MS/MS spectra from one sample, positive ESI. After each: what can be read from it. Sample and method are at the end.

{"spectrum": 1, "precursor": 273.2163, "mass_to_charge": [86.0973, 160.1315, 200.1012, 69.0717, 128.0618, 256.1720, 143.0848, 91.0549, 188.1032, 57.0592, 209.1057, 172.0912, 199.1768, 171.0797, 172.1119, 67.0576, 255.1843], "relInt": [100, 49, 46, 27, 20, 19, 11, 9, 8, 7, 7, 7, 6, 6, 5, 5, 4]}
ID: Ion formula C14H29N2O3+; adduct and structure open. This scan alone may not settle the call. RT 15.1 min.

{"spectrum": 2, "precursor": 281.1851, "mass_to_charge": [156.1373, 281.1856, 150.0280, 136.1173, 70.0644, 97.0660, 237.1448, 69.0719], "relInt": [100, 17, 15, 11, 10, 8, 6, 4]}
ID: Tentative composition C15H25N2O3+. This scan alone may not settle the call. RT 15.1 min.

{"spectrum": 3, "precursor": 615.3124, "mass_to_charge": [229.1526, 70.0674, 120.0818, 376.2209, 212.0994, 240.1011, 273.2184, 387.1652, 580.2843, 569.3151, 84.0493, 129.0689], "relInt": [100, 23, 18, 16, 11, 11, 9, 8, 7, 7, 5, 4], "assignment": ["", "", "C8H10N+", "C15H30N5O6+", "", "", "C14H29N2O3+", "", "", "", "", ""]}
ID: C30H43N6O8+; most likely C30H42N6O8 as [M+H]+. No structure assigned. RT 15.1 min.
Ranked candidates for C30H42N6O8 [M+H]+: 0.06 CC(C)CC(NC(=O)C1CCCN1C(=O)C(Cc1ccccc1)NC(=O)C(CCC(N)=O)NC(=O)C1CCC(=O)N1)C(=O)O (in silico) | 0.05 CCC(C)C(NC(=O)C1CCCN1C(=O)C(Cc1ccccc1)NC(=O)C(CCC(N)=O)NC(=O)C1CCC(=O)N1)C(=O)O (in silico) | 0.89 something else

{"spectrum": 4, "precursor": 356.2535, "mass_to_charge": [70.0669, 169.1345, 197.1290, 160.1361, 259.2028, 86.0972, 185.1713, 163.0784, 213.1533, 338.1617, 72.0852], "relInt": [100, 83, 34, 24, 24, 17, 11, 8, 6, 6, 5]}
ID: By mass alone: 169.1345 C9H17N2O+, 86.0972 C5H12N+. Often a marker: 86.0972 (leucine or isoleucine immonium); isomers are possible. No confident formula. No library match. RT 15.2 min.

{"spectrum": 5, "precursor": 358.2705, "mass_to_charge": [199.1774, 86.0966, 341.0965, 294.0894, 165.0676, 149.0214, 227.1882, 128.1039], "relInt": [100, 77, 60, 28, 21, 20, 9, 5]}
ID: Tentative composition C18H36N3O4+. This scan alone may not settle the call. RT 15.2 min.

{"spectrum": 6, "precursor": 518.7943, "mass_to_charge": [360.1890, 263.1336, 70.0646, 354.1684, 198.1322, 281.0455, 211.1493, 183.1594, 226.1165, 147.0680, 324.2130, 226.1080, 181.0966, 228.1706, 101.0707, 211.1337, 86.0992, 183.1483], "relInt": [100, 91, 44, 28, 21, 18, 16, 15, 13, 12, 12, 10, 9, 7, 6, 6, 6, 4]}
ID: By mass alone: 101.0707 C4H9N2O+, 70.0646 C4H8N+. Often a marker: 70.0646 (proline immonium); isomers are possible. No confident formula. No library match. RT 15.3 min.

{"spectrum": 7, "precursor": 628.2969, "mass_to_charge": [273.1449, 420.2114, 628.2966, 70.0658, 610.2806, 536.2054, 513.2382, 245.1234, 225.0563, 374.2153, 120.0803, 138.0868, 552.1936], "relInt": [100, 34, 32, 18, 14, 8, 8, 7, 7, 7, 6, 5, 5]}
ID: By mass alone: 120.0803 C8H10N+, 70.0658 C4H8N+. Often a marker: 70.0658 (proline immonium); isomers are possible. No confident formula. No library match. RT 15.3 min.

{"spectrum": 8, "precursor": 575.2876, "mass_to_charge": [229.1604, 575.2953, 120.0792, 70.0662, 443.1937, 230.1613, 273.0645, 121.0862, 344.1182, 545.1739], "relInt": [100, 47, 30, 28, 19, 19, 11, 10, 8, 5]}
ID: C28H40N5O8+; most likely C28H39N5O8 as [M+H]+. No structure assigned. The selected precursor is its M+1 isotope peak. RT 15.4 min.

{"spectrum": 9, "precursor": 232.1537, "mass_to_charge": [72.0809, 55.0582, 186.1420, 172.9306, 69.0759, 91.0523, 84.9592], "relInt": [100, 31, 21, 13, 6, 5, 5], "assignment": ["C4H10N+ (loss of C7H12O4)", "", "", "", "", "", ""]}
ID: Ion formula C11H22NO4+; adduct and structure open. This scan alone may not settle the call. RT 15.5 min.

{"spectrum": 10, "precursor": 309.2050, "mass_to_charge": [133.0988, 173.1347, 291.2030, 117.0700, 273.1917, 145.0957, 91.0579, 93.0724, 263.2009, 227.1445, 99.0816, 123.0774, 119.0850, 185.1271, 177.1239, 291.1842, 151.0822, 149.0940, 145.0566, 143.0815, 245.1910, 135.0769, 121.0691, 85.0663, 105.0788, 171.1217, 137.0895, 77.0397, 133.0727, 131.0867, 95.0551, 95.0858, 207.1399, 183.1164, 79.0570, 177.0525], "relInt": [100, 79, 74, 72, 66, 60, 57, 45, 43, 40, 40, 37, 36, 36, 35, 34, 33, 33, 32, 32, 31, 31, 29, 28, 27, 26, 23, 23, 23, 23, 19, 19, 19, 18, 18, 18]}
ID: Tentative composition C18H29O4+. Much of the strong signal is not assigned to this ion. RT 15.5 min.

{"spectrum": 11, "precursor": 341.2055, "mass_to_charge": [144.1021, 70.0662, 72.0807, 152.0613, 229.0377, 237.1034, 99.0486, 168.0749, 183.0849, 165.0732, 341.2061, 71.0524, 323.1800], "relInt": [100, 32, 27, 20, 17, 14, 13, 12, 9, 9, 8, 8, 4], "assignment": ["C7H14NO2+ (loss of C10H15NO3)", "C4H8N+", "C4H10N+", "C12H8+•", "", "", "", "", "", "", "C17H29N2O5+ precursor", "", ""]}
ID: C17H29N2O5+; most likely C17H28N2O5 as [M+H]+. No structure assigned. Class: Carboxylic acids and derivatives. RT 15.5 min.

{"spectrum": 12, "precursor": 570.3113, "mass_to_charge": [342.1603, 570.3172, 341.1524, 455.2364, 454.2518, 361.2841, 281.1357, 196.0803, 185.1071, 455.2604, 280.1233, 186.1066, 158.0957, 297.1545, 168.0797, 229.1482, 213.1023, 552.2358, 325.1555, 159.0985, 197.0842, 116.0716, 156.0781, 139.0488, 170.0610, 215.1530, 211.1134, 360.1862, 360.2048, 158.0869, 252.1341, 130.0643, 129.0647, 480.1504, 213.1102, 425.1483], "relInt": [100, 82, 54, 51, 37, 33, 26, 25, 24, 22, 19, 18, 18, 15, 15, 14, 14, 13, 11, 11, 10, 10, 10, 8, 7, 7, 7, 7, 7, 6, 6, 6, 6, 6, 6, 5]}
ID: C29H41N6O6+; most likely C29H40N6O6 as [M+H]+. No structure assigned. The selected precursor is its M+1 isotope peak. RT 15.5 min.

{"spectrum": 13, "precursor": 293.2099, "mass_to_charge": [91.0552, 81.0704, 79.0537, 151.1149, 275.1570, 107.0475, 105.0608, 55.0180, 177.0976, 69.0713, 147.1275, 65.0397, 137.1152, 81.0317, 70.0665, 123.0848, 177.0882, 149.0225, 98.9777], "relInt": [100, 28, 21, 19, 17, 16, 16, 16, 14, 13, 13, 13, 12, 9, 9, 9, 7, 6, 5], "assignment": ["C7H7+", "C6H9+", "C6H7+", "", "", "", "", "C3H3O+", "", "", "", "C5H5+", "", "", "", "", "", "", ""]}
ID: Tentative composition C18H29O3+. This spectrum alone may not be enough to confirm it. RT 15.5 min.

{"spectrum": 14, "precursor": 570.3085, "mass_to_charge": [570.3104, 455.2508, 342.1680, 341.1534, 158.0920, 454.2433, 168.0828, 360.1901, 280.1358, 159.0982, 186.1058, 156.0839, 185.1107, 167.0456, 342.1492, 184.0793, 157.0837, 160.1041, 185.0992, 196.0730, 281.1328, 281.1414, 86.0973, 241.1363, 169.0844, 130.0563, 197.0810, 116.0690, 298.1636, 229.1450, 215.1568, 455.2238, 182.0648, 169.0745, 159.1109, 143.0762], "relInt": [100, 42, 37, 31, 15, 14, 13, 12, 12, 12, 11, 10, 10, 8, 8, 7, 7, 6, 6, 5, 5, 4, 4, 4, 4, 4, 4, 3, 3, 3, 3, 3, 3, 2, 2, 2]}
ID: C29H41N6O6+; most likely C29H40N6O6 as [M+H]+. No structure assigned. The selected precursor is its M+1 isotope peak. RT 15.5 min.

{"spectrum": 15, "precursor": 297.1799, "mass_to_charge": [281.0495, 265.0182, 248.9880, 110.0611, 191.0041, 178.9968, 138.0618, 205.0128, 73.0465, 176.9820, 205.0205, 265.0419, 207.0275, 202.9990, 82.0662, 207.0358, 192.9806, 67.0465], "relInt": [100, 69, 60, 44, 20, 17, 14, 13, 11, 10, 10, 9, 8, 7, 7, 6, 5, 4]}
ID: Reads as siloxane background ion. RT 15.6 min.

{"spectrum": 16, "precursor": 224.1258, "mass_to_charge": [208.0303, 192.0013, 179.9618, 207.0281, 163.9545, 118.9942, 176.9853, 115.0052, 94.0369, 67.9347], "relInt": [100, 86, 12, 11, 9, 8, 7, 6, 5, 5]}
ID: Ion formula C10H19NNaO3+; adduct and structure open. This ion alone may not settle the call. Much of the strong signal is not assigned to this ion. RT 15.6 min.

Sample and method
Source given for the study: vinegar
Acquired on: Agilent 5977B,  TripleTOF5600
Material: commercial vinegar
Study: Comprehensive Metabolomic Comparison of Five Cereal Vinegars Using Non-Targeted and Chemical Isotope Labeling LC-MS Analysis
